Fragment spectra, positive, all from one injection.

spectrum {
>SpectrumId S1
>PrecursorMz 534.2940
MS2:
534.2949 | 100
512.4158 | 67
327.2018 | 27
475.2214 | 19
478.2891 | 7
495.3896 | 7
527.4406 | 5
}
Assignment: Ion formula probably C24H50KNO7P+. This scan alone may not settle the call. Retention 95 s.

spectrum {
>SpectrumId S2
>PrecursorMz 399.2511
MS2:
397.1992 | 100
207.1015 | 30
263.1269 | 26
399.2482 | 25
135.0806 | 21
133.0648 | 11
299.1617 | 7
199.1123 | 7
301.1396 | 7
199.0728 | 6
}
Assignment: Ion formula probably C18H40O7P+. This scan alone may not settle the call. Retention 72 s.

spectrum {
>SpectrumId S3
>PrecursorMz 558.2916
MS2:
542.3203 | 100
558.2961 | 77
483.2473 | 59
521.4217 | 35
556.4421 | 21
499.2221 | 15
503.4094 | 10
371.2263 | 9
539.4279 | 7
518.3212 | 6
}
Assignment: Ion formula probably C28H40N5O7+. The call may need more than this one scan. Much of the strong signal is not assigned to this ion. Retention 89 s.

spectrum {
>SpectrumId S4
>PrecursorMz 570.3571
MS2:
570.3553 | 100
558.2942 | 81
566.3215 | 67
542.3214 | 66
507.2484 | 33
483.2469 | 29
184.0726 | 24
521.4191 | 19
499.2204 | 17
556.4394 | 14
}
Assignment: The ion is C30H53NO7P+. This scan alone may not settle the call. Much of the strong signal is not assigned to this ion. Retention 89 s.

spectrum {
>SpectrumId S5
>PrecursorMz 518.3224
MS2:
518.3196 | 100 = precursor
491.3704 | 49
424.3418 | 36 = C23H47NNaO4+ (CH3O3P lost)
459.2480 | 23 = C21H41NaO7P+ (C3H9N lost)
502.2930 | 22 = C23H46NNaO7P+ (CH4 lost)
313.2727 | 15 = C19H37O3+
146.9813 | 14 = C2H5NaO4P+
502.3698 | 12
361.2735 | 7
485.3442 | 5
}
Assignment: The ion is C24H50NNaO7P+. This scan alone may not settle the call. Confidence 0.95. Retention 88 s.

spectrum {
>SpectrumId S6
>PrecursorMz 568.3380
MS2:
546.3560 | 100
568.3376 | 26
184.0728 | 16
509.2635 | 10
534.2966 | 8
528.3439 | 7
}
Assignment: Ion formula probably C28H52NNaO7P+. This scan alone may not settle the call. Much of the strong signal is not assigned to this ion. Retention 95 s.

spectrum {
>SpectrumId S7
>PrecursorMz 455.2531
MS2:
397.1984 | 100 = C24H29O5+ (C2H6N2 lost)
59.0628 | 65
399.2499 | 47 = C25H35O4+ (CN2O lost)
419.1789 | 31
207.1008 | 29 = C12H15O3+
263.1263 | 24 = C15H19O4+
455.2567 | 11 = precursor
299.1602 | 10 = C14H23N2O5+
399.2032 | 10
301.1378 | 8
}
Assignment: Ion formula probably C26H35N2O5+. Another ion of the same compound would help confirm this. Confidence 0.68. Retention 73 s.

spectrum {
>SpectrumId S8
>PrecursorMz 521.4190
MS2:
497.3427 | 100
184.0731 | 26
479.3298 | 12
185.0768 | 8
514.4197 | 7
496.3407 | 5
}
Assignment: Ion formula probably C32H57O5+. Another ion of the same compound would help confirm this. Much of the strong signal is not assigned to this ion. Retention 97 s.

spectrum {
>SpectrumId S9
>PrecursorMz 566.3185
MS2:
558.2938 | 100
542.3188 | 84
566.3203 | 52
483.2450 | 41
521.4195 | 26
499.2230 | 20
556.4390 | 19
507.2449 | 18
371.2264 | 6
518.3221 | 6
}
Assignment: The ion is C28H50NNaO7P+. Retention 89 s.

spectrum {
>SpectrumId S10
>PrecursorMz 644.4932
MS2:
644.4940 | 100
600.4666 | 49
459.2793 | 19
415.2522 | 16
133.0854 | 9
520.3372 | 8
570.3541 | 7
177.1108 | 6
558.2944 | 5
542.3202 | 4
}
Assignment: The ion is C32H70NO11+. This scan alone may not settle the call. Retention 90 s.

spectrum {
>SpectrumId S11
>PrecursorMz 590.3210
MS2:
590.3199 | 100 = precursor
501.2951 | 59
531.2460 | 44 = C27H41NaO7P+ (C3H9N lost)
488.2999 | 19
465.2208 | 17
249.1109 | 16
481.1936 | 14
501.3907 | 9
488.3528 | 8
405.1681 | 6 = C19H29NNaO5P+•
}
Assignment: Tentatively the lipid LPC 22:6 (C30H50NO7P, [M+Na]+). Confidence 0.63. Retention 76 s.

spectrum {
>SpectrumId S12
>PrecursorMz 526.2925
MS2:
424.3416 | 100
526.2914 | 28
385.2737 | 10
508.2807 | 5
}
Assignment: The ion is C27H45NO7P+. This scan alone may not settle the call. Much of the strong signal is not assigned to this ion. Retention 78 s.

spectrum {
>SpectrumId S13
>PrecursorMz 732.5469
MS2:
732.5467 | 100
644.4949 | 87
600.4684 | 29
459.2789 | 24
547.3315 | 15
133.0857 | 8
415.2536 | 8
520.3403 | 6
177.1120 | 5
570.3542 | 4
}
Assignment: Ion formula probably C36H78NO13+. Retention 90 s.

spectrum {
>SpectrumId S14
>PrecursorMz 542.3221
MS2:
542.3212 | 100 = precursor
483.2479 | 34 = C25H40O7P+ (C3H9N lost)
518.3209 | 12
491.3682 | 4
459.2457 | 4
104.1077 | 3 = C5H14NO+
424.3417 | 3 = C25H46NO4+
502.2913 | 2 = C25H45NO7P+ (C3H4 lost)
146.9817 | 2
313.2731 | 2 = C19H37O3+
}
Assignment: Ion formula probably C28H49NO7P+. Likely class: Glycerophospholipids. Confidence 0.56. Retention 89 s.

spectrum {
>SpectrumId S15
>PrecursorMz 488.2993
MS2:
133.0649 | 100 = C9H9O+
249.1124 | 94 = C14H17O4+
465.2248 | 81
481.1987 | 79
488.2984 | 54 = precursor
405.1659 | 34
231.1008 | 23 = C14H15O3+
309.1687 | 21 = C17H25O5+
119.0856 | 18 = C9H11+
135.0800 | 16 = C9H11O+
}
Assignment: Ion formula probably C28H42NO6+. Confidence 0.52. Retention 75 s.

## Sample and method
Organism: Homo sapiens
Run details: material: plasma
Study: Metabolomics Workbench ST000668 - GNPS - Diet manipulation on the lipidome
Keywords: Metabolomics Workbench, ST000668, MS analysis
